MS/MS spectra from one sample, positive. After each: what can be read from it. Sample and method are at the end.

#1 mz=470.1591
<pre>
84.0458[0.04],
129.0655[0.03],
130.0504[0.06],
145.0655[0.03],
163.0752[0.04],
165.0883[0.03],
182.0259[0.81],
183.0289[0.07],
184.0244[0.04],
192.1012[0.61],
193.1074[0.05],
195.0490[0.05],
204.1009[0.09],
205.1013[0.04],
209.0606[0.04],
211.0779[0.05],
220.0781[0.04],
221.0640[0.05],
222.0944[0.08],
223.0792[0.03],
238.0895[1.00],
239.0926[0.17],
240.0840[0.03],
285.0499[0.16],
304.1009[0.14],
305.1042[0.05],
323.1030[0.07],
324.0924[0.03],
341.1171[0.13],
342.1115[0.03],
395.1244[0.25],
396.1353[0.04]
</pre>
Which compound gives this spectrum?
Likely formula C20H27N3O8S ([M+H]+, ion C20H28N3O8S+). Confidence 0.78. RT = 4.3 min.
Annotated peaks: 130.0504 C5H8NO3+; 182.0259 C8H8NO2S+; 184.0244 C7H6NO5+; 192.1012 C11H14NO2+; 195.0490 C6H11O7+; 204.1009 C12H14NO2+; 211.0779 C11H15O2S+; 222.0944 C12H16NOS+; 238.0895 C12H16NO2S+; 323.1030 C18H15N2O4+; 341.1171 C15H21N2O5S+; 395.1244 C18H23N2O6S+ loss of C2H5NO2

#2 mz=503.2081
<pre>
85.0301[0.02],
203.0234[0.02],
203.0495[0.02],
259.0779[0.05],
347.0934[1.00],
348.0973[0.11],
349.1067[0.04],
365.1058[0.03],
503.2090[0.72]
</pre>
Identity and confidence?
Likely formula C21H36O12 ([M+Na]+, ion C21H36NaO12+). A better scan would help confirm this. Confidence 0.85. RT = 4.3 min.
Annotated peaks: 259.0779 C9H16NaO7+; 347.0934 C12H20NaO10+; 503.2090 C21H36NaO12+ (precursor)

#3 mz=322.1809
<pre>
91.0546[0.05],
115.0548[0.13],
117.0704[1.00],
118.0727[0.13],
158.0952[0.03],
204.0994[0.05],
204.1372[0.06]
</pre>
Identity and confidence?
Ranked ion formulas (unconfirmed): C21H24NO2+, score 0.54. Top candidate: [M+H]+ of C21H23NO2. If C21H24NO2+: main product ions: 204.1372 C13H18NO+, 117.0704 C9H9+, 115.0548 C9H7+, 91.0546 C7H7+. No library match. RT = 4.8 min

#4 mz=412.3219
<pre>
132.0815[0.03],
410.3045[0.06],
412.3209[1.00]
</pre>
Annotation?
Composition C27H42NO2+; not identified further. RT = 4.8 min

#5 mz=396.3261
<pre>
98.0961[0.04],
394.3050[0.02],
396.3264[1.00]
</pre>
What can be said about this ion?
Likely formula C27H41NO ([M+H]+, ion C27H42NO+). Confidence 0.87. RT = 5.3 min.
Possible structures for C27H41NO [M+H]+ (probability): CC1CCC2C(C)C3=C(CN2C1)C1CC2C(CC=C4CC(O)CCC42C)C1CC3 (in silico), p=0.06; CC1CCC2C(C)C3=C(CC4C5CCC6CC(=O)CCC6(C)C5CCC34C)N2C1, p=0.04; not listed, p=0.90
Annotated peaks: 98.0961 C6H12N+; 396.3264 C27H42NO+ (precursor)

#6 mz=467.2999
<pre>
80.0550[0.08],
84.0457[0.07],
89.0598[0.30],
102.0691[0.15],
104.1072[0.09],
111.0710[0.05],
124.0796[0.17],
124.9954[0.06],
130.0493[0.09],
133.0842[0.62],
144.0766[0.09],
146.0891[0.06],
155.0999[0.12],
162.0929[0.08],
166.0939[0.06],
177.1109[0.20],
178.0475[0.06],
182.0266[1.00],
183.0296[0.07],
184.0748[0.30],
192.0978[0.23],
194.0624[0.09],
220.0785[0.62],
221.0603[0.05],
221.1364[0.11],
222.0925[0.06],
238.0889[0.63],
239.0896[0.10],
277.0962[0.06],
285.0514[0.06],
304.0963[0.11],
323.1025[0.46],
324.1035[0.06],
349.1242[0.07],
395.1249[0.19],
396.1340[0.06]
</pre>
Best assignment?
Low-mass fragments fit 130.0493 C5H8NO3+, 104.1072 C5H14NO+, 89.0598 C4H9O2+. No confident formula. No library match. RT = 4.3 min

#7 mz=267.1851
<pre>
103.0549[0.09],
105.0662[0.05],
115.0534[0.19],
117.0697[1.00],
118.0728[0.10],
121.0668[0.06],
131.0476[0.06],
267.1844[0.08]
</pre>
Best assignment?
Likely formula C18H22N2 ([M+H]+, ion C18H23N2+). Confidence 0.88. RT = 5.1 min.
Annotated peaks: 103.0549 C8H7+; 115.0534 C9H7+; 117.0697 C9H9+; 267.1844 C18H23N2+ (precursor)

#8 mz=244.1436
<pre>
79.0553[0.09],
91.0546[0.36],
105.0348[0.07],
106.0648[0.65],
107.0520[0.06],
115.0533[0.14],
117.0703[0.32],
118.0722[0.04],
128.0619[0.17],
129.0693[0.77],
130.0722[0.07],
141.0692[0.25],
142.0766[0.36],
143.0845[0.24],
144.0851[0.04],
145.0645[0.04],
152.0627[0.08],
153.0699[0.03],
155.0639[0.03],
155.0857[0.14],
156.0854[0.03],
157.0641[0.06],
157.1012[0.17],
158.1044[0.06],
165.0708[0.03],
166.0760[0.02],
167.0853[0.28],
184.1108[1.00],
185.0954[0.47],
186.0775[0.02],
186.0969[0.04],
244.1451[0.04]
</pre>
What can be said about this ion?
Tentative composition C14H18N3O+. Confidence 0.61. RT = 4.2 min.
Annotated peaks: 91.0546 C7H7+; 106.0648 C7H8N+; 115.0533 C9H7+; 117.0703 C9H9+; 128.0619 C10H8+•; 129.0693 C10H9+; 141.0692 C11H9+; 142.0766 C11H10+•; 143.0845 C11H11+; 145.0645 C10H9O+ loss of C4H9N3; 155.0857 C12H11+ loss of C2H7N3O; 157.0641 C11H9O+ loss of C3H9N3; 157.1012 C12H13+ loss of C2H5N3O; 167.0853 C13H11+ loss of CH7N3O; 184.1108 C13H14N+ loss of CH4N2O; 185.0954 C13H13O+ loss of CH5N3; 244.1451 C14H18N3O+ (precursor)

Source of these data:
Source given for the study: food metagenome
Acquired on: maXis
Material: food and beverage
Method: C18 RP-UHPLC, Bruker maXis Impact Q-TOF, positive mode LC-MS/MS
Extract: ethanol
Data set: Global Foodomics dataset 3500
Keywords: food
